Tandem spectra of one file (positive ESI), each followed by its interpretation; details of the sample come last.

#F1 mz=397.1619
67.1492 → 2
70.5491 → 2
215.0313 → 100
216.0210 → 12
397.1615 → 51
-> Ion formula probably C21H26NaO6+. RT 5.8 min.
Fragment ions: 397.1615 C21H26NaO6+ precursor | 215.0313 C10H8NaO4+ (loss of C11H18O2)

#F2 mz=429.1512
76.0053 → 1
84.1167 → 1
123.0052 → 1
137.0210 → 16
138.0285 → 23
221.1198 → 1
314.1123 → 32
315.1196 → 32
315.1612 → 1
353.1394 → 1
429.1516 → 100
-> Ion formula probably C21H26NaO8+. RT 5.4 min.
Fragment ions: 429.1516 C21H26NaO8+ precursor | 315.1196 C16H20NaO5+ (loss of C5H6O3) | 314.1123 C16H19NaO5+• | 137.0210 C5H6NaO3+

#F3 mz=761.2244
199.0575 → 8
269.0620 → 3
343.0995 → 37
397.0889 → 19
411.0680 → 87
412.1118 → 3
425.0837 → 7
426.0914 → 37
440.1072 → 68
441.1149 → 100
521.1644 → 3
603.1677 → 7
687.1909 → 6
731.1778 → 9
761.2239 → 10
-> [M+Na]+ of C34H42O18; a weak lead is COC(=O)CC(C)(O)CC(=O)OCC1OC(Oc2c(-c3ccc(OC)c(OC)c3)oc3c(OC)c(OC)c(OC)c(OC)c3c2=O)C(O)C(O)C1O or something close to it. RT 5.0 min.
Fragment ions: 761.2239 C34H42NaO18+ precursor | 731.1778 C32H36NaO18+ (loss of C2H6) | 603.1677 C27H32NaO14+ (loss of C7H10O4) | 441.1149 C21H22NaO9+ | 440.1072 C21H21NaO9+• | 426.0914 C20H19NaO9+• | 425.0837 C20H18NaO9+ | 411.0680 C19H16NaO9+ | 397.0889 C19H18NaO8+ | 343.0995 C13H20NaO9+ | 199.0575 C7H12NaO5+
Structure candidates for C34H42O18 [M+Na]+, most likely first: COC(=O)CC(C)(O)CC(=O)OCC1OC(Oc2c(-c3ccc(OC)c(OC)c3)oc3c(OC)c(OC)c(OC)c(OC)c3c2=O)C(O)C(O)C1O (19%) | COC(=O)CC(C)(O)CC(=O)OC1C(CO)OC(Oc2c(-c3ccc(OC)c(OC)c3)oc3c(OC)c(OC)c(OC)c(OC)c3c2=O)C(O)C1O (10%) | other (71%)

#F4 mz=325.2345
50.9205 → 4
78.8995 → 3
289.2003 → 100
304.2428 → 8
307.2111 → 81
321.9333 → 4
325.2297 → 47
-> The ion is C17H34NaO4+. Another ion of the same compound would help confirm this. Much of the strong signal is not assigned to this ion. RT 5.1 min.

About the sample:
Preparation in this study: LC-accurate mass MS/MS in positive ESI mode with a PFP column; mixtures of compound standards.
Run type: standard
Method: positive ESI, PFP column
Material: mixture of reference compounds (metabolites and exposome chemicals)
Title: 2022 CASMI Contest - Raw Data
